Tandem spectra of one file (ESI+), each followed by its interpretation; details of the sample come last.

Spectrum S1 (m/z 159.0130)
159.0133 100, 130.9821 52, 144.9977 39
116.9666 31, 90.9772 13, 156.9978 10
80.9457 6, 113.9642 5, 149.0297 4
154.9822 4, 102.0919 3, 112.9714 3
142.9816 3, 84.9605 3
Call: Likely inorganic or metal-containing ion.

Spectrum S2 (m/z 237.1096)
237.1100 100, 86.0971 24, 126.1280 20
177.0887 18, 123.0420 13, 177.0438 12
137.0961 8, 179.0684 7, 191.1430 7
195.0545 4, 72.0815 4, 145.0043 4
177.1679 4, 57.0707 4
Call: Precursor loses C2H4O2 to 177.0887. By mass alone: 137.0961 C9H13O+.

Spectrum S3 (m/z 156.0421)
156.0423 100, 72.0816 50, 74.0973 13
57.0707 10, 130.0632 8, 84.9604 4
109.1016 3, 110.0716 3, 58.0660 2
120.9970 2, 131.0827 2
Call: Unassigned.

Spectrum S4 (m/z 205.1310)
205.1313 100 = C10H18N2NaO+ precursor, 178.1205 69 = C9H17NNaO+, 190.9965 26
84.9604 16, 177.0437 11, 175.0019 6
195.0545 6, 91.9214 5, 56.9656 4
191.0590 4, 102.9708 4, 149.0233 4
158.0370 4, 143.9798 4
Call: Ion formula probably C10H18N2NaO+.

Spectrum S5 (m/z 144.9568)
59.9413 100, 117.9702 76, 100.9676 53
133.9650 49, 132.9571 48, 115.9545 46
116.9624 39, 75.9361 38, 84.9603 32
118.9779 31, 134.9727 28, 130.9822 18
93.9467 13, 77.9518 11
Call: Likely inorganic or metal-containing ion.

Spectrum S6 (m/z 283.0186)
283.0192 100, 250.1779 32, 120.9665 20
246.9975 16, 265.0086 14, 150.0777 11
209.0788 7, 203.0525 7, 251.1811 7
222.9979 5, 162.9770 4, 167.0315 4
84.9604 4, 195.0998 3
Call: Likely formula C6H13O9P ([M+Na]+, ion C6H13NaO9P+).

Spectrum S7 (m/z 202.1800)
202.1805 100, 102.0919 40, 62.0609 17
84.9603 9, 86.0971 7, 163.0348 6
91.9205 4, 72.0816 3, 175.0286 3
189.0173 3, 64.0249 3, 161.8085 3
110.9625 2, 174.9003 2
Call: By mass alone: 102.0919 C5H12NO+, 86.0971 C5H12N+.

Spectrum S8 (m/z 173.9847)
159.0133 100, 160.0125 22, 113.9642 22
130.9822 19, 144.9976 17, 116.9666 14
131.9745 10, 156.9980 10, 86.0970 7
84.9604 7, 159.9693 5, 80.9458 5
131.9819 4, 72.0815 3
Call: Likely inorganic or metal-containing ion.

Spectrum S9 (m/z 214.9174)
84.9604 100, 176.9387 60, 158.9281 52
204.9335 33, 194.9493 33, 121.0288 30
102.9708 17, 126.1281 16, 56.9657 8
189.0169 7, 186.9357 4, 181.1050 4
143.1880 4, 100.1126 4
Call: Likely inorganic or metal-containing ion.

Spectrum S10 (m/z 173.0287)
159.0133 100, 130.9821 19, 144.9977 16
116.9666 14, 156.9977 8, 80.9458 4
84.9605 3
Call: Reads as magnesium adduct ion (MgC4H6N4ONa+).

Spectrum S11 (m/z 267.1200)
267.1205 100 = C12H20NaO5+ precursor, 209.0785 30 = C9H14NaO4+, 179.1044 12 = C9H16NaO2+
123.0420 9 = C5H8NaO2+, 193.0836 8 = C9H14NaO3+, 235.0936 6
198.1524 6, 207.2347 5, 165.0035 5
136.9960 5, 101.0449 5
Call: Likely formula C12H20O5 ([M+Na]+, ion C12H20NaO5+).

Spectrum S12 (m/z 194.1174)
194.1178 100 = C11H16NO2+ precursor, 135.0443 47 = C8H7O2+, 84.9604 34
58.0660 17 = C3H8N+, 102.9708 5, 120.9812 3
64.9782 2, 107.0497 1, 56.9656 1
184.9786 1
Call: [M]+ of C11H16NO2; best candidate, uncertain: (4-carboxyphenyl)methyl-trimethylazanium, C[N+](C)(C)Cc1ccc(C(=O)O)cc1.
Candidates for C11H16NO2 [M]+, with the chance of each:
- (4-carboxyphenyl)methyl-trimethylazanium, C[N+](C)(C)Cc1ccc(C(=O)O)cc1, p=0.53
- (3-carboxyphenyl)methyl-trimethylazanium, C[N+](C)(C)Cc1cccc(C(=O)O)c1, p=0.05
- other, p=0.42

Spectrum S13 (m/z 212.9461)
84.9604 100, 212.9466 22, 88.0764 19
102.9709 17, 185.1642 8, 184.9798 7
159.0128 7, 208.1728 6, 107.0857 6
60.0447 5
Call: Likely inorganic or metal-containing ion.

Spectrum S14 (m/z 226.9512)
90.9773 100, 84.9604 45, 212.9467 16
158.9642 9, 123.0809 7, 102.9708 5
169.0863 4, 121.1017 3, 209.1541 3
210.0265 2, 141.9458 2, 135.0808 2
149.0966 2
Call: Likely inorganic or metal-containing ion.

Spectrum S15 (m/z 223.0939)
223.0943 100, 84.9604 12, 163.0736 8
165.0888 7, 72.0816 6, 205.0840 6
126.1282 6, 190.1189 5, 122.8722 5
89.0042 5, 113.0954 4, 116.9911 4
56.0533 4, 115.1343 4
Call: Ion formula probably C10H16NaO4+. This scan alone may not settle the call.

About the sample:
Acquired on: Q Exactive
Preparation in this study: Chemical standards in a 96-well plate, analysed by LC-MS/MS on a Q Exactive, positive mode (p).
Run type: standard
Method: Q Exactive, positive mode, LC-MS/MS
Title: MSMS-Chooser - GNPS00006
